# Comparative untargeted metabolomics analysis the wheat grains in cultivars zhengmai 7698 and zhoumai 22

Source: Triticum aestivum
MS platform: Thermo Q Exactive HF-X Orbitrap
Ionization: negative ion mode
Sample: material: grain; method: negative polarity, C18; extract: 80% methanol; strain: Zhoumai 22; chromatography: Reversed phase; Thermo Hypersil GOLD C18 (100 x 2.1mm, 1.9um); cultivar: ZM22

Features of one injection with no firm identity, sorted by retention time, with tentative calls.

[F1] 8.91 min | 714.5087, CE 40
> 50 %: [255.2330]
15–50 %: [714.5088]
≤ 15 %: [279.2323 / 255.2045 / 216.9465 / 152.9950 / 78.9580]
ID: Composition C39H73NO8P-; not identified further. A better scan would help confirm this.

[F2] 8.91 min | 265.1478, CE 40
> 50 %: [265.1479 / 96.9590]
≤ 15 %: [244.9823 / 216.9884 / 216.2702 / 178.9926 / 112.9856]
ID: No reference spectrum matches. Formula candidates: C12H25O4S- (33% of fragment height).

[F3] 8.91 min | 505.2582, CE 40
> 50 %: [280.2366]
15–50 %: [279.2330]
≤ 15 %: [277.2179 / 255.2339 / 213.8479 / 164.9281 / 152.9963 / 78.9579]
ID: Composition C24H42O9P-; not identified further. A better scan would help confirm this. The spectrum may be mixed.

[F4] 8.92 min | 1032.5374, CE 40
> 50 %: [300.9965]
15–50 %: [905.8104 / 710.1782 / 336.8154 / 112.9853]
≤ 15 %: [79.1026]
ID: Tentatively Tomatine, CC1CCC2(NC1)OC1CC3C4CCC5CC(OC6OC(CO)C(OC7OC(CO)C(O)C(OC8OCC(O)C(O)C8O)C7OC7OC(CO)C(O)C(O)C7O)C(O)C6O)CCC5(C)C4CCC3(C)C1C2C or a related isomer (C50H83NO21, [M-H]-).

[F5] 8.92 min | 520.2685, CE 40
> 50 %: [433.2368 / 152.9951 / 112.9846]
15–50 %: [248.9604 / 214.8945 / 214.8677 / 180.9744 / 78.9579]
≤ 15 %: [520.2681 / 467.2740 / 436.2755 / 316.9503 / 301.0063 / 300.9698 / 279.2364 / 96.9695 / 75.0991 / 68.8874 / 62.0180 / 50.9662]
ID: Ion C24H43NO9P-, likely [M-H]- of C24H44NO9P; structure open. The spectrum may be mixed.

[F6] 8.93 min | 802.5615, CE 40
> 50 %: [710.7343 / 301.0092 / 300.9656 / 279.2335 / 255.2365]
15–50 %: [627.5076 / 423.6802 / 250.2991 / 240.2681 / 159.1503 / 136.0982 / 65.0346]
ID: Lipid PC 34:2 (C42H80NO8P, [M+HCOO]-); chains and positions are not fixed.

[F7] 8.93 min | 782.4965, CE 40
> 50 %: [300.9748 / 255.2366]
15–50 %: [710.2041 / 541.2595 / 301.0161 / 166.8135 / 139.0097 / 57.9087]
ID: Tentative composition C42H73NO10P-. A better scan would help confirm this. Some main peaks are unassigned, so the spectrum may be mixed.

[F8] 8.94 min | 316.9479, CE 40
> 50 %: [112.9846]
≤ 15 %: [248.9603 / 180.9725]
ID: Probably not a sample metabolite as such: salt cluster ion, C5HO6F6Na2-. Estimated probability 0.95.

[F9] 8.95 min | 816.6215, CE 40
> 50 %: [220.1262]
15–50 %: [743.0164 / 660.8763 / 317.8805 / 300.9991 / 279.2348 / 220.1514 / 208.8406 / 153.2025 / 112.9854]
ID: Tentative composition C45H86NO11-. Another ion of the same compound would help confirm this. Some main peaks are unassigned, so the spectrum may be mixed. The spectrum may be mixed.

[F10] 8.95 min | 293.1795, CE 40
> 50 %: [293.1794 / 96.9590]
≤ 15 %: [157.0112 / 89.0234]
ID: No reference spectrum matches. Formula candidates: C14H29O4S- (66% of fragment height). The first would be C14H30O4S as [M-H]-. Under C14H29O4S-: main product ions: 96.9590 HO4S-, 89.0234 C3H5O3-.

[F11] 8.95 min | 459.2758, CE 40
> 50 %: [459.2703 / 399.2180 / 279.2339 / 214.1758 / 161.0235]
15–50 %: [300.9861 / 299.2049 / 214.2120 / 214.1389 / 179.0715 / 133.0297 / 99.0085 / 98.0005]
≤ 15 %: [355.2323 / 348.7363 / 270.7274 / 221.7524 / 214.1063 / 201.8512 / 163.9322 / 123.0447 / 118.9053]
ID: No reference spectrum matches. No confident formula.

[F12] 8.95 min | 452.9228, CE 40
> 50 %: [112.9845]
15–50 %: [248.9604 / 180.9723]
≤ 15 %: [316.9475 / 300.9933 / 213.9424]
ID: Reads as inorganic or metal-containing ion. Estimated probability 0.80.

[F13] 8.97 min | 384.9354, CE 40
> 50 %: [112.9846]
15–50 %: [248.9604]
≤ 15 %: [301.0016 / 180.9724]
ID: Probably not a sample metabolite as such: salt cluster ion, C6O6F9Na2-. Estimated probability 0.96.

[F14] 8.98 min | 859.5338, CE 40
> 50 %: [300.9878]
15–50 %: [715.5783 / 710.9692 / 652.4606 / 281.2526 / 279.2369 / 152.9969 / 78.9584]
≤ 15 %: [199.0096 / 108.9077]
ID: Tentative composition C45H80O13P-. A better scan would help confirm this.

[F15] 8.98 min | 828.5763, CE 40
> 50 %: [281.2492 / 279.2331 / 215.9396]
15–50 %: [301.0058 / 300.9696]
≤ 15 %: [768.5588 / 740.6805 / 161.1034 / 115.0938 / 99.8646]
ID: Composition C45H83NO10P-; not identified further.
